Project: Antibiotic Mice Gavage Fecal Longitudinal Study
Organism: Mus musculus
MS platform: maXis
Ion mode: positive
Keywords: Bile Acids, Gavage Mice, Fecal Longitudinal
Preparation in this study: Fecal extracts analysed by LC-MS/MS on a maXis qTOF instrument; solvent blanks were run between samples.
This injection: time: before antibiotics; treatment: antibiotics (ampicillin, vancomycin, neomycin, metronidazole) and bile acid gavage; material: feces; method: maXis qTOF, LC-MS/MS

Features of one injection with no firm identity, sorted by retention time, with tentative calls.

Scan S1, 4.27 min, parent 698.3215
strong (>20%): 301.1536 / 450.1678 / 451.1735 [C26H27O7+] / 452.1852 [C21H30N3O6S+] / 573.2344 [C28H37N4O7S+] / 574.2408 [C33H36NO8+] / 575.2529 / 576.2528 [C32H38N3O5S+] / 698.3196 [precursor]
weak (<20%): 177.0567 / 179.1394 / 180.1016 [C10H14NO2+] / 182.0863 / 183.1484 / 197.0720 / 209.0900 / 231.2137 / 243.0826 / 253.1487 / 259.2030 / 277.2124 [C13H29N2O4+] / 283.1408 / 287.1049 / 295.0613 / 303.1697 [C17H23N2O3+] / 325.1487 / 341.1946 / 350.1411 / 360.1946 / 408.1650 / 409.1712 / 410.1792 / 412.1811 / 451.1180 / 480.2878 / 577.2584
Best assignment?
Ion C35H48N5O8S+, likely [M+H]+ of C35H47N5O8S; structure open. (p = 0.70).
Structure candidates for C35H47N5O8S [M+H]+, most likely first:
- C=CC1=C(C)C(Cc2[nH]c(Cc3[nH]c(CC4NC(=O)C(CC)=C4C)c(C)c3CCC(=O)O)c(CCC(=O)NCCS(=O)(=O)O)c2C)NC1=O (in silico), p=0.15
- something else, p=0.85

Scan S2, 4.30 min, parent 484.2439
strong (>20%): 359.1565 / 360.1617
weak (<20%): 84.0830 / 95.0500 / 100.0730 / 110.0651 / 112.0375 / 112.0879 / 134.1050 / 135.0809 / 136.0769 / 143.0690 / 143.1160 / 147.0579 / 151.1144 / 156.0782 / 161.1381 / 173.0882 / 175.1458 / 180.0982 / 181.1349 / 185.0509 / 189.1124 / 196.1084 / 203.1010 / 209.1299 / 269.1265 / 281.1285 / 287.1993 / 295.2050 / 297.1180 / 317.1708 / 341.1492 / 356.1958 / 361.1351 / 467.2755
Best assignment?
Fragments with one fitting formula: 135.0809 C9H11O+, 95.0500 C6H7O+.

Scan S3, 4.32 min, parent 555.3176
strong (>20%): 120.0796 / 182.0795 [C7H10N4O2+•] / 233.1635 [C14H21N2O+] / 261.1567
weak (<20%): 86.1004 / 109.0981 / 116.0684 / 121.0843 / 124.0782 / 133.0293 / 134.0610 / 136.0786 / 141.0662 [C6H9N2O2+] / 162.0537 / 165.0566 / 172.0383 [C10H6NO2+] / 183.0803 / 183.1537 / 188.1031 [C7H14N3O3+] / 191.1234 / 199.1734 / 210.0853 / 227.1714 / 234.1720 [C14H22N2O+•] / 249.1592 [C14H21N2O2+] / 262.1616 / 265.1516 / 277.2170 [C18H29O2+] / 287.1479 [C14H23O6+] / 295.1611 [C10H23N4O6+] / 296.1687 / 299.1944 [C15H27N2O4+] / 300.0652 [C19H10NO3+] / 316.1793 [C21H22N3+] / 329.1111 [C17H17N2O5+] / 357.2465
What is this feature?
Best ion formula, uncertain: C30H43N4O6+. (p = 0.58)

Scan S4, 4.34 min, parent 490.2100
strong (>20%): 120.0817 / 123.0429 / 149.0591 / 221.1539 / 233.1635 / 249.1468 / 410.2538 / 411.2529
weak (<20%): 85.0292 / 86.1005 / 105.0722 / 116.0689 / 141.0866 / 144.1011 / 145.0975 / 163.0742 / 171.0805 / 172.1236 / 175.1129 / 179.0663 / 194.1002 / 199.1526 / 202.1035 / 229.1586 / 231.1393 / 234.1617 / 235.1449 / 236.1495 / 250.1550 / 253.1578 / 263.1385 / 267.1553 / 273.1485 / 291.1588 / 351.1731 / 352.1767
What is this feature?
Neutral losses: SO3 to 410.2538. Fragments with one fitting formula: 85.0292 C4H5O2+.

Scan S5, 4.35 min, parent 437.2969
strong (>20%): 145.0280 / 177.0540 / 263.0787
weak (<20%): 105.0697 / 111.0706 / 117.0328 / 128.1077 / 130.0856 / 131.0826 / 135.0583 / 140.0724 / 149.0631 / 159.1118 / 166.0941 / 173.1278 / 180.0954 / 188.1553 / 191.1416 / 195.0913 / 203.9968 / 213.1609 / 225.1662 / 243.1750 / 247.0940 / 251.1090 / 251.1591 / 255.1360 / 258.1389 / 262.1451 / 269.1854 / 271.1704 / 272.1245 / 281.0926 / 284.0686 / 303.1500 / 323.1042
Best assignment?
Fragments with one fitting formula: 128.1077 C7H14NO+, 105.0697 C8H9+.

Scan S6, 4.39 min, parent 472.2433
strong (>20%): 180.1014 [C10H14NO2+]
weak (<20%): 97.0329 / 119.0873 / 120.0816 / 121.0982 / 124.0738 / 134.0608 / 138.0862 [C3H12N3O3+] / 140.0726 / 144.1045 / 145.1033 / 149.0681 / 160.1207 / 161.1376 / 167.0773 / 168.0642 [C8H10NO3+] / 178.0842 / 181.1029 / 182.0875 / 183.1110 / 185.1300 / 187.1009 / 187.1418 / 199.1461 / 211.1454 / 215.0742 / 221.1573 / 234.0642 / 285.1609 / 303.1658 / 345.1783 [C19H25N2O4+] / 346.1418 [C22H20NO3+] / 346.1825 / 347.1581 [C18H23N2O5+] / 348.1660 / 470.2660
What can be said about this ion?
Best ion formula, uncertain: C25H34N3O6+. (p = 0.55)

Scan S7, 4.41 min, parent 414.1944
strong (>20%): 151.0754 [C9H11O2+]
weak (<20%): 91.0549 [C7H7+] / 93.0668 / 105.0697 [C8H9+] / 107.0863 [C8H11+] / 110.0736 / 111.1158 [C8H15+] / 120.0818 / 123.0778 / 123.1128 / 126.0197 / 131.0856 [C10H11+] / 133.0305 / 135.0877 / 137.0969 / 139.1117 [C9H15O+] / 143.0845 [C11H11+] / 143.1140 / 147.0441 [C9H7O2+] / 147.0850 / 152.0822 / 159.1149 / 161.1349 [C9H21S+] / 163.1107 [C11H15O+] / 169.1379 / 174.1377 / 176.0749 / 177.0535 [C10H9O3+] / 177.0815 / 183.1476 / 184.0690 / 191.1069 [C12H15O2+] / 192.1104 / 206.0479 [C7H12NO4S+] / 211.1456 / 240.1512
Best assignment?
Best ion formula, uncertain: C20H32NO6S+. (p = 0.53)

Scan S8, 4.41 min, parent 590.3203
strong (>20%): 206.1170 [C12H16NO2+] / 277.1895 [C16H25N2O2+] / 424.2590 [C25H34N3O3+] / 442.2719
weak (<20%): 107.0515 / 120.0768 [C3H10N3O2+] / 207.1169 [C16H15+] / 213.1172 / 217.1371 / 220.1291 [C8H18N3O4+] / 221.1319 / 237.1596 [C13H21N2O2+] / 278.1950 / 283.1326 / 294.2255 / 312.1610 / 425.2504 [C21H35N3O6+•] / 426.2610 / 443.2725 / 590.3238 [precursor]
Identity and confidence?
Ion C34H44N3O6+, likely [M+H]+ of C34H43N3O6; structure open. (p = 0.88).
Structure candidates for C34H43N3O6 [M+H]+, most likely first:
- O=C(CCc1ccc(O)cc1)NCCCCN(CCCNC(=O)CCc1ccc(O)cc1)C(=O)CCc1ccc(O)cc1 (in silico), p=0.20
- something else, p=0.80

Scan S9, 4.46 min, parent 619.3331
strong (>20%): 250.1060 [C13H16NO4+] / 363.1945 [C24H27O3+] / 373.1750 [C20H25N2O5+] / 391.1848 [C20H27N2O6+] / 393.9703 / 464.2192 [C28H32O6+•] / 477.9902 / 540.0062 / 558.0175
weak (<20%): 132.0854 / 187.1424 / 206.1154 / 229.1521 / 251.1105 / 263.1381 [C14H19N2O3+] / 270.9802 / 277.1888 / 291.9406 / 298.1846 [C12H28NO7+] / 331.9564 / 348.2070 [C22H26N3O+] / 353.9529 / 364.2010 [C22H26N3O2+] / 374.1798 / 413.9728 / 415.9710 / 455.9854 / 465.2157 / 466.2276 / 472.2853 / 475.9923 / 486.2591 [C26H36N3O6+] / 496.2419 / 497.2511 / 541.0078 / 589.2983 [C30H43N3O9+•]
Best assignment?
Best ion formula, uncertain: C31H47N4O9+. (p = 0.54)

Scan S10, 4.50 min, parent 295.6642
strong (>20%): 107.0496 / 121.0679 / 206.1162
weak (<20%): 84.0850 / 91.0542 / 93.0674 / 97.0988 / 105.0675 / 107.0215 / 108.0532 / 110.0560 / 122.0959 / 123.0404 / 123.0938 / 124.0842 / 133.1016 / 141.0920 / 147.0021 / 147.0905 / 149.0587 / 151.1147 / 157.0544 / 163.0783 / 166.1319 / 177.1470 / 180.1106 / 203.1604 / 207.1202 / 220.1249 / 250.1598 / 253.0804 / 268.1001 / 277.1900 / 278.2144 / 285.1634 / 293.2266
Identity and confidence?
Fragments with one fitting formula: 91.0542 C7H7+.

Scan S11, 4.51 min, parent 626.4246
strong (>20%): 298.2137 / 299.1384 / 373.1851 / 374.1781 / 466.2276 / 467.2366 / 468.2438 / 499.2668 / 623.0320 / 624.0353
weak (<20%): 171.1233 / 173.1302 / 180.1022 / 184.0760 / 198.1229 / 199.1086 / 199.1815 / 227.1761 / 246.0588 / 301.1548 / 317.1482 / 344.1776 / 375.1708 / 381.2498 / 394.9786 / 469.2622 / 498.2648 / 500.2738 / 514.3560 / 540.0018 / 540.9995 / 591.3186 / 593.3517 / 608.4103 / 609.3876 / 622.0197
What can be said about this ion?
Fragments with one fitting formula: 171.1233 C7H15N4O+.

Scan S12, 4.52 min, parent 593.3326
strong (>20%): 206.1168 [C12H16NO2+] / 343.1641 [C19H23N2O4+] / 344.1717 [C19H24N2O4+•] / 345.1776 / 468.2487 [C26H34N3O5+] / 593.3323 [precursor]
weak (<20%): 207.1213 / 277.1906 [C16H25N2O2+] / 278.1925 / 346.1817 / 424.2588 [C25H34N3O3+] / 425.2586 [C29H33N2O+] / 442.2682 [C25H36N3O4+] / 443.2736 / 467.2403 [C28H35O6+] / 469.2536 / 470.2619 [C26H36N3O5+] / 471.2633 / 591.3160
What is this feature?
Ion C33H45N4O6+, likely [M+H]+ of C33H44N4O6; structure open. Likely class: Tetrapyrroles and derivatives. (p = 0.85).
Structure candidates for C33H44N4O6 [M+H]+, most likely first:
- CCC1=C(C)C(=O)NC1CC1=NC(=Cc2[nH]c(CC3NC(=O)C(CC)C3C)c(C)c2CCC(=O)O)C(CCC(=O)O)=C1C (in silico), p=0.12
- CCC=C(C)C(Cc1[nH]c(C=C2N=C(CC3NC(=O)C(C)=C3CC)C(C)=C2CCC(=O)O)c(CCC(=O)O)c1C)NC=O, p=0.04
- something else, p=0.84

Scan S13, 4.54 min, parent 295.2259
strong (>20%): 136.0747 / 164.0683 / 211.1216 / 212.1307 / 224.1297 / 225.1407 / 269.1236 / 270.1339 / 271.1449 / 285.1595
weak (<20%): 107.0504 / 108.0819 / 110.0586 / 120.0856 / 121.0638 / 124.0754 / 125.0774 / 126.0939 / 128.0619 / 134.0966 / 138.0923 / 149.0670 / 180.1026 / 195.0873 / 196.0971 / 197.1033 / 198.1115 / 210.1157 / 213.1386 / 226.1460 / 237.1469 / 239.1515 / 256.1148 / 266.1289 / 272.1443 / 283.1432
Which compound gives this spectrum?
No annotation.

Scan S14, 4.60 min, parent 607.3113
strong (>20%): 180.1010 [C10H14NO2+] / 303.1738 [C22H23O+]
weak (<20%): 108.0528 / 124.0733 [C5H8N4+•] / 155.1046 / 159.1177 / 164.0706 [C9H10NO2+] / 181.1050 / 182.0817 [C9H12NO3+] / 197.0840 [C13H11NO+•] / 211.1475 / 257.1678 / 301.1584 [C22H21O+] / 304.1710 [C21H22NO+] / 313.1656 / 317.1589 / 343.1693 / 480.3239 / 482.2250 [C26H32N3O6+]
Annotation?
Ion C33H43N4O7+, likely [M+H]+ of C33H42N4O7; structure open. Likely class: Tetrapyrroles and derivatives. (p = 0.84)

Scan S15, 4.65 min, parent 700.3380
strong (>20%): 180.1018 [C10H14NO2+] / 285.0949 / 285.1609 / 287.1066 / 303.1690 [C17H23N2O3+] / 410.1731 [C19H28N3O5S+] / 411.1808 / 575.2569 [C33H39N2O5S+]
weak (<20%): 86.0931 / 120.0815 [C8H10N+] / 134.0953 [C9H12N+] / 159.0779 / 162.0561 / 177.0504 [C5H9N2O5+] / 181.1002 / 205.1259 [C10H21O2S+] / 206.1409 / 243.1481 [C15H19N2O+] / 244.1512 / 248.0375 [C12H10NO3S+] / 254.2040 / 257.1269 / 269.1806 / 273.0868 / 273.1559 [C11H21N4O4+] / 286.1685 [C12H24N5OS+] / 288.1066 / 304.1686 / 334.1268 / 398.1658 / 410.1295 / 412.1837 / 451.1711 / 538.3420 / 576.2625 / 577.2930
Annotation?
Ion C35H50N5O8S+, likely [M+H]+ of C35H49N5O8S; structure open. Likely class: Tetrapyrroles and derivatives. (p = 0.89).
Structure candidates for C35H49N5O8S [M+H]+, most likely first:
- CCC1=C(C)C(Cc2[nH]c(Cc3[nH]c(CC4NC(=O)C(C)=C4CC)c(C)c3CCC(=O)O)c(CCC(=O)NCCS(=O)(=O)O)c2C)NC1=O (in silico), p=0.06
- CCC1=C(C)C(Cc2[nH]c(Cc3[nH]c(CC4NC(=O)C(C)=C4CC)c(C)c3CCC(=O)NCCS(=O)(=O)O)c(CCC(=O)O)c2C)NC1=O (in silico), p=0.05
- something else, p=0.89

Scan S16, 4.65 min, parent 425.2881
strong (>20%): 133.1005 [C10H13+] / 199.1496 / 227.1803 [C17H23+] / 228.1819 / 353.2440 / 371.2569 [C24H35O3+ (loss of 3 H2O)]
weak (<20%): 95.0863 [C7H11+] / 101.0619 / 105.0703 [C8H9+] / 111.0826 / 120.0824 / 121.1001 [C9H13+] / 123.0838 / 135.1181 / 141.0695 [C11H9+] / 145.1022 / 157.1030 / 159.1170 [C12H15+] / 160.1165 / 171.1194 / 175.1511 / 183.1145 / 185.1122 / 185.1317 [C14H17+] / 187.1089 / 187.1495 / 197.1345 / 210.1419 / 223.1433 / 225.1653 / 227.1442 [C16H19O+] / 245.1579 / 245.1885 [C17H25O+] / 253.1939 / 274.1173 / 354.2516
Identity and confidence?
Ion C24H41O6+, likely [M+H]+ of C24H40O6; structure open. Likely class: Steroids and steroid derivatives. (p = 0.72)
